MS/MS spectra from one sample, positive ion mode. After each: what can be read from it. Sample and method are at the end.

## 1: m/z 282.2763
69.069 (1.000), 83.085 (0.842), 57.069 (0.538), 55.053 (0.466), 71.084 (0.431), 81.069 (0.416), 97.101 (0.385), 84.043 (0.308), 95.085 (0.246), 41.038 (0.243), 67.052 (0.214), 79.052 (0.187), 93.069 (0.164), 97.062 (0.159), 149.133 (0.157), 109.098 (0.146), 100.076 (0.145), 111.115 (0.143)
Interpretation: Ion formula probably C18H36NO+. Possibly formed in the source.
Peaks:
- 41.038 = C3H5+
- 55.053 = C4H7+
- 57.069 = C4H9+
- 69.069 = C5H9+
- 71.084 = C5H11+
- 79.052 = C6H7+
- 81.069 = C6H9+
- 83.085 = C6H11+
- 84.043 = C4H6NO+
- 93.069 = C7H9+
- 95.085 = C7H11+
- 97.101 = C7H13+
- 100.076 = C5H10NO+
- 149.133 = C11H17+

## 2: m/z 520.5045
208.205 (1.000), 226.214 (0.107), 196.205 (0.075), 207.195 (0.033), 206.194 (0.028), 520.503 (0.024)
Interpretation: Likely the lipid Cer 34:1;O2 (C34H67NO3, [M+H-H2O]+).
Peaks:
- 196.205 = C13H26N+
- 208.205 = C14H26N+
- 226.214 = C14H28NO+
- 520.503 = C34H66NO2+ (precursor)

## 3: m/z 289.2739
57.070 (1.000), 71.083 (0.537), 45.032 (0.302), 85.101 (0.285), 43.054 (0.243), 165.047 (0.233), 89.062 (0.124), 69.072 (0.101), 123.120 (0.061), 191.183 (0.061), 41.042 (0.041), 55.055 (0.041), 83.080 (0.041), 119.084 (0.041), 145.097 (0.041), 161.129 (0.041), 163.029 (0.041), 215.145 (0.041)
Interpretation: Ion formula probably C17H37O3+.
Peaks:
- 43.054 = C3H7+
- 45.032 = C2H5O+
- 55.055 = C4H7+
- 57.070 = C4H9+
- 85.101 = C6H13+
Possible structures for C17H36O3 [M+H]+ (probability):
- 0.30 2-(2-tridecoxyethoxy)ethanol, CCCCCCCCCCCCCOCCOCCO
- 0.70 none of these

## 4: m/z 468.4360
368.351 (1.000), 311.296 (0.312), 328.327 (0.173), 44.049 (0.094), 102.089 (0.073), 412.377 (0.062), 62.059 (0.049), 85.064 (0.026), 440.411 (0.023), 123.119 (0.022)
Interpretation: Likely CCCCCCCCCCCCCCCCCC(=O)OCCN1C(C)(C)CC(O)CC1(C)C or a close isomer (C29H57NO3, [M+H]+). Class: Fatty Acyls.
Peaks:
- 44.049 = C2H6N+
- 62.059 = C2H8NO+
- 311.296 = C20H39O2+
- 368.351 = C23H46NO2+
- 412.377 = C25H50NO3+ (C4H8 lost)
Possible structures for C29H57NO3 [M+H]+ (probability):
- 0.73 CCCCCCCCCCCCCCCCCC(=O)OCCN1C(C)(C)CC(O)CC1(C)C
- 0.27 none of these

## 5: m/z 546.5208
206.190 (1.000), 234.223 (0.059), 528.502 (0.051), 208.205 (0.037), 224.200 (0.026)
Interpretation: Likely the lipid Cer 36:2;O2 (C36H69NO3, [M+H-H2O]+).
Peaks:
- 206.190 = C14H24N+
- 234.223 = C16H28N+

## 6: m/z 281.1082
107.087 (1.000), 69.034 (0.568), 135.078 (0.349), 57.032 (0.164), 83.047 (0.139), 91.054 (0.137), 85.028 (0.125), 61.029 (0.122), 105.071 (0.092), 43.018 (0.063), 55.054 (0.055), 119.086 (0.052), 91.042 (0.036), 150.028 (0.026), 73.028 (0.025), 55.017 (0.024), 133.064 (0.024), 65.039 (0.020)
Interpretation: C13H17N2O5+; most likely C13H16N2O5 as [M+H]+. No structure assigned.
Peaks:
- 43.018 = C2H3O+
- 55.054 = C4H7+
- 57.032 = C3H5O+
- 61.029 = C2H5O2+
- 69.034 = C4H5O+
- 83.047 = C5H7O+
- 85.028 = C4H5O2+
- 91.054 = C7H7+
- 105.071 = C8H9+
- 107.087 = C8H11+
- 119.086 = C9H11+
- 135.078 = C4H11N2O3+

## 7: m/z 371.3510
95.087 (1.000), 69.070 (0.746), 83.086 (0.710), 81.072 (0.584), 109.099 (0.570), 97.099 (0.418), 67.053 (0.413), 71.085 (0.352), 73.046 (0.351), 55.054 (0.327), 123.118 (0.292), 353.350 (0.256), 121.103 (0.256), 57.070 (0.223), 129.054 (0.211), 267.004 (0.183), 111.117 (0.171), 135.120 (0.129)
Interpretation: Ion formula C23H47O3+; adduct and structure open.
Peaks:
- 55.054 = C4H7+
- 57.070 = C4H9+
- 67.053 = C5H7+
- 69.070 = C5H9+
- 71.085 = C5H11+
- 81.072 = C6H9+
- 83.086 = C6H11+
- 109.099 = C8H13+
- 111.117 = C8H15+
- 121.103 = C9H13+
- 123.118 = C9H15+

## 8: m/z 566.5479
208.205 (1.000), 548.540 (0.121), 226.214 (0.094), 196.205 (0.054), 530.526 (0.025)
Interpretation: A weak lead: Cer 36:1;O2, C36H71NO3, [M+H]+.
Peaks:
- 196.205 = C13H26N+
- 208.205 = C14H26N+
- 226.214 = C14H28NO+
- 548.540 = C36H70NO2+ (H2O lost)

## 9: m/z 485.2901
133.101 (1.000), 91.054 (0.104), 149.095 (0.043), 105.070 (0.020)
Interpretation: Tentatively CCCc1ccc(C2OC(C(O)CO)C3OC(c4ccc(CCC)cc4)OC(CCC)C3O2)cc1 (C29H40O6, [M+H]+). Class: Benzene and substituted derivatives.
Peaks:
- 91.054 = C7H7+
- 133.101 = C10H13+
- 149.095 = C10H13O+
Possible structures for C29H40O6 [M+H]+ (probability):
- 0.59 CCCc1ccc(C2OC(C(O)CO)C3OC(c4ccc(CCC)cc4)OC(CCC)C3O2)cc1
- 0.41 none of these

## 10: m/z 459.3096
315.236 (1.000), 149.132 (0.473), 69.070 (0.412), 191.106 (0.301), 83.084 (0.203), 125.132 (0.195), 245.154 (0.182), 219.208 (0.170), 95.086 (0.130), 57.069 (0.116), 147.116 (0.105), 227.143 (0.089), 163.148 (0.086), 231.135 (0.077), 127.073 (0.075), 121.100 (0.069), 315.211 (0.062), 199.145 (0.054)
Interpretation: Ion formula C28H43O5+; adduct and structure open. Class: Prenol lipids.
Peaks:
- 57.069 = C4H9+
- 69.070 = C5H9+
- 83.084 = C6H11+
- 95.086 = C7H11+
- 121.100 = C9H13+
- 125.132 = C9H17+
- 147.116 = C11H15+
- 149.132 = C11H17+
- 163.148 = C12H19+
- 191.106 = C12H15O2+
- 219.208 = C16H27+
- 227.143 = C16H19O+
- 231.135 = C15H19O2+
- 245.154 = C16H21O2+

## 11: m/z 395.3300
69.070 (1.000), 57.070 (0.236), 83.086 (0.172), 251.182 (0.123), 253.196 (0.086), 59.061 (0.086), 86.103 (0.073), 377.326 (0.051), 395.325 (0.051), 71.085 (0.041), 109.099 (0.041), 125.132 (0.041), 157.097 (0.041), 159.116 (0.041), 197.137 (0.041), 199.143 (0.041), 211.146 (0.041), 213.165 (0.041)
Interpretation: Ion formula probably C28H43O+.
Peaks:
- 57.070 = C4H9+
- 69.070 = C5H9+
- 71.085 = C5H11+
- 83.086 = C6H11+
- 125.132 = C9H17+
- 159.116 = C12H15+
- 211.146 = C16H19+
- 213.165 = C16H21+
- 251.182 = C19H23+
- 253.196 = C19H25+
Possible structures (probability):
- 0.09 Cerevisterol, CC(C)C(C)C=CC(C)C1CCC2C3=CC(O)C4(O)CC(O)CCC4(C)C3CCC21C as [M+H-2H2O]+
- 0.09 CC(C)=C(C)C=CC(C)C1CCC2C3=CC=C4CCCC(O)C4(C)C3CCC21C as [M+H]+
- 0.82 none of these

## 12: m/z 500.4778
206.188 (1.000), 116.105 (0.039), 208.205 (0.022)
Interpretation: Ion formula probably C34H62NO+. Another ion of the same compound would help confirm this. Much of the strong signal is not assigned to this ion.

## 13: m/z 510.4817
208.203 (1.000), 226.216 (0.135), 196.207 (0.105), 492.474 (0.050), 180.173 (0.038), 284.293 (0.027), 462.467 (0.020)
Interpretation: Ion formula C32H64NO3+; adduct and structure open. Much of the strong signal is not assigned to this ion.

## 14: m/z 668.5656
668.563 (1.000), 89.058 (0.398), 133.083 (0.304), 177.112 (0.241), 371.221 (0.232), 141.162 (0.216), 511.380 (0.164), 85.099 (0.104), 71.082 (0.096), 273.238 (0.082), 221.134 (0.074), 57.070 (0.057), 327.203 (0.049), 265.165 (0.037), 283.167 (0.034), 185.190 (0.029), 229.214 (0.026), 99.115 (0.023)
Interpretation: C36H78NO9+; most likely C36H74O9 as [M+NH4]+. No structure assigned.
Peaks:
- 57.070 = C4H9+
- 99.115 = C7H15+
- 141.162 = C10H21+
- 185.190 = C12H25O+
- 221.134 = C17H17+
- 229.214 = C14H29O2+
- 265.165 = C12H25O6+
- 327.203 = C14H31O8+
- 511.380 = C26H55O9+
- 668.563 = C36H78NO9+ (precursor)
Possible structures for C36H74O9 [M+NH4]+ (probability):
- 0.23 CCCCCCCCCCOCCOCCOCCOCCOCCOCCOCCOCCOCCCCCCCCCC
- 0.13 CCCCCCCCCCCCCCCCCCCCOCCOCCOCCOCCOCCOCCOCCOCCO (in silico)
- 0.64 none of these

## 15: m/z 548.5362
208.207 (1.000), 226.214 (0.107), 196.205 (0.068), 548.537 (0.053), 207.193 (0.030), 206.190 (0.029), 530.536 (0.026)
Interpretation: A weak lead: Cer 36:1;O2, C36H71NO3, [M+H-H2O]+.
Peaks:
- 196.205 = C13H26N+
- 208.207 = C14H26N+
- 226.214 = C14H28NO+
- 548.537 = C36H70NO2+ (precursor)

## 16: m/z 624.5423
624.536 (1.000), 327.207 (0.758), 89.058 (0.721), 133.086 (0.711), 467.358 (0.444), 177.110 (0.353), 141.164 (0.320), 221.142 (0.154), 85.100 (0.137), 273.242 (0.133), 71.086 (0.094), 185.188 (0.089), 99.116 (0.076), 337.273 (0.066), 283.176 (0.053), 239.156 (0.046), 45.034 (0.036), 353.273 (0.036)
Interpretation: Ion formula probably C34H74NO8+.
Peaks:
- 45.034 = C2H5O+
- 71.086 = C5H11+
- 85.100 = C6H13+
- 99.116 = C7H15+
- 141.164 = C10H21+
- 185.188 = C12H25O+
- 273.242 = C16H33O3+
- 283.176 = C12H27O7+
- 337.273 = C21H37O3+
- 467.358 = C24H51O8+
- 624.536 = C34H74NO8+ (precursor)

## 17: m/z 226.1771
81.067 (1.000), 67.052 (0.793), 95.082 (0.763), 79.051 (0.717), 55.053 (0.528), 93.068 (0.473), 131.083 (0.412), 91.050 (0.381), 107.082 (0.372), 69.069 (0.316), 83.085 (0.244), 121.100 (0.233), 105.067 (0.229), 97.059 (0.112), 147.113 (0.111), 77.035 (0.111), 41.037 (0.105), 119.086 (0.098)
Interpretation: Ion formula probably C13H24NO2+. Another ion of the same compound would help confirm this. Much of the strong signal is not assigned to this ion.

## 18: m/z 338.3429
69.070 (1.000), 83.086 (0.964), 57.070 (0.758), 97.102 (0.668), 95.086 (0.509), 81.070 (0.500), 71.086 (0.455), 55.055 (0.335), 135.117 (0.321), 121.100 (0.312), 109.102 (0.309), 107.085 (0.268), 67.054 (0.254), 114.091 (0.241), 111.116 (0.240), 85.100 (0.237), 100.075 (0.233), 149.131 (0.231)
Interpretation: A weak lead: FA 22:1 amide, C22H43NO, [M+H]+.
Peaks:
- 55.055 = C4H7+
- 57.070 = C4H9+
- 67.054 = C5H7+
- 69.070 = C5H9+
- 71.086 = C5H11+
- 81.070 = C6H9+
- 83.086 = C6H11+
- 85.100 = C6H13+
- 95.086 = C7H11+
- 97.102 = C7H13+
- 100.075 = C5H10NO+
- 107.085 = C8H11+
- 109.102 = C8H13+
- 111.116 = C8H15+
- 114.091 = C6H12NO+
- 121.100 = C9H13+
- 135.117 = C10H15+
- 149.131 = C11H17+

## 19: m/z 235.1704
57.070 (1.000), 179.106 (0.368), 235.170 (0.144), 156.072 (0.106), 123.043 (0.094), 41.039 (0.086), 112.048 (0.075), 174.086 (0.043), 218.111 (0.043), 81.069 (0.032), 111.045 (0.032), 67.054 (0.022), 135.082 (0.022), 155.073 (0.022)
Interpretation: [M+H]+ of C15H22O2, probably 3,5-Ditert-butyl-4-hydroxybenzaldehyde, CC(C)(C)c1cc(C=O)cc(C(C)(C)C)c1O.
Peaks:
- 41.039 = C3H5+
- 57.070 = C4H9+
- 123.043 = C7H7O2+
- 179.106 = C11H15O2+ (C4H8 lost)
- 235.170 = C15H23O2+ (precursor)
Possible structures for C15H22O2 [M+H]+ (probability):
- 0.79 3,5-Ditert-butyl-4-hydroxybenzaldehyde, CC(C)(C)c1cc(C=O)cc(C(C)(C)C)c1O
- 0.06 3,5-Di-tert-butylsalicylaldehyde, CC(C)(C)c1cc(C=O)c(O)c(C(C)(C)C)c1
- 0.15 none of these

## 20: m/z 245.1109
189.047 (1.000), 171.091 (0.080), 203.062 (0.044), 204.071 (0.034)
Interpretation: C14H17N2S+; most likely C14H16N2S as [M+H]+. No structure assigned.
Peaks:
- 171.091 = C11H11N2+ (C3H6S lost)
- 189.047 = C10H9N2S+ (C4H8 lost)
- 203.062 = C11H11N2S+ (C3H6 lost)

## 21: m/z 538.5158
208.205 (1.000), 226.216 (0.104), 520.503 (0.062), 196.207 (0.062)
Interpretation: A weak lead: Cer 34:1;O2, C34H67NO3, [M+H]+.
Peaks:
- 196.207 = C13H26N+
- 208.205 = C14H26N+
- 226.216 = C14H28NO+
- 520.503 = C34H66NO2+ (H2O lost)

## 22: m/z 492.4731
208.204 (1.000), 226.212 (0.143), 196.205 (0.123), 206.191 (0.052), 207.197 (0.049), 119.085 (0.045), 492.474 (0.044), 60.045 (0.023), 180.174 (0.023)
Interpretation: Likely the lipid Cer 32:1;O2 (C32H63NO3, [M+H-H2O]+).
Peaks:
- 119.085 = C9H11+
- 196.205 = C13H26N+
- 206.191 = C14H24N+
- 208.204 = C14H26N+
- 492.474 = C32H62NO2+ (precursor)

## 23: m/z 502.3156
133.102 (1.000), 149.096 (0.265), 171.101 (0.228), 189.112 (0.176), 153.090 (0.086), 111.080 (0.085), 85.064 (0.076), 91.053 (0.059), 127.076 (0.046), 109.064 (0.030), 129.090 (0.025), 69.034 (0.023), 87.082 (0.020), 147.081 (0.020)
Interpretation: [M+NH4]+ of C29H40O6, probably CCCc1ccc(C2OC(C(O)CO)C3OC(c4ccc(CCC)cc4)OC(CCC)C3O2)cc1. Class: Benzene and substituted derivatives.
Peaks:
- 85.064 = C5H9O+
- 91.053 = C7H7+ benzyl/tropylium
- 111.080 = C7H11O+
- 127.076 = C7H11O2+
- 133.102 = C10H13+
- 149.096 = C10H13O+
- 153.090 = C9H13O2+
- 171.101 = C9H15O3+
- 189.112 = C9H17O4+
Possible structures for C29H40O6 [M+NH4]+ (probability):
- 0.80 CCCc1ccc(C2OC(C(O)CO)C3OC(c4ccc(CCC)cc4)OC(CCC)C3O2)cc1
- 0.20 none of these

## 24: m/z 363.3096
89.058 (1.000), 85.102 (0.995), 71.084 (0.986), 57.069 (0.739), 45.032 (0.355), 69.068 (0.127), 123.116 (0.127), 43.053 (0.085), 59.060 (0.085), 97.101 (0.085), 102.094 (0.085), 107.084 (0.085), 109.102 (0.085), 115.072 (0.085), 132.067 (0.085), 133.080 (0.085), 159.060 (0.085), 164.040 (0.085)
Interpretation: C20H43O5+; most likely C20H42O5 as [M+H]+. No structure assigned.
Peaks:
- 43.053 = C3H7+
- 45.032 = C2H5O+
- 57.069 = C4H9+
- 71.084 = C5H11+
- 85.102 = C6H13+
- 97.101 = C7H13+
- 107.084 = C8H11+
- 109.102 = C8H13+
- 123.116 = C9H15+
Possible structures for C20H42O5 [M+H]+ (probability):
- 0.30 3,6,9,12-Tetraoxatetracosan-1-ol, CCCCCCCCCCCCOCCOCCOCCOCCO
- 0.04 2-[2-[2-[2-(4-methylundecoxy)ethoxy]ethoxy]ethoxy]ethanol, CCCCCCCC(C)CCCOCCOCCOCCOCCO
- 0.03 2-[2-[2-[2-(8-ethyldecoxy)ethoxy]ethoxy]ethoxy]ethanol, CCC(CC)CCCCCCCOCCOCCOCCOCCO
- 0.03 2-[2-[2-[2-(2-methylundecoxy)ethoxy]ethoxy]ethoxy]ethanol, CCCCCCCCCC(C)COCCOCCOCCOCCO
- 0.60 none of these

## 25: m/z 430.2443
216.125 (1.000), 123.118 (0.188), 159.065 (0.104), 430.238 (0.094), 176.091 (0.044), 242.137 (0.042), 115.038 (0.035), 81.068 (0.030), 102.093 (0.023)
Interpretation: [M+H]+ of C21H35NO8, probably COC(=O)CCC(=O)OCCN1C(C)(C)CC(OC(=O)CCC(=O)OC)CC1(C)C.
Peaks:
- 123.118 = C9H15+
- 159.065 = C7H11O4+
- 176.091 = C7H14NO4+
- 216.125 = C10H18NO4+
- 242.137 = C12H20NO4+
- 430.238 = C21H36NO8+ (precursor)
Possible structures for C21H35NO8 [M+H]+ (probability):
- 0.78 COC(=O)CCC(=O)OCCN1C(C)(C)CC(OC(=O)CCC(=O)OC)CC1(C)C
- 0.22 none of these
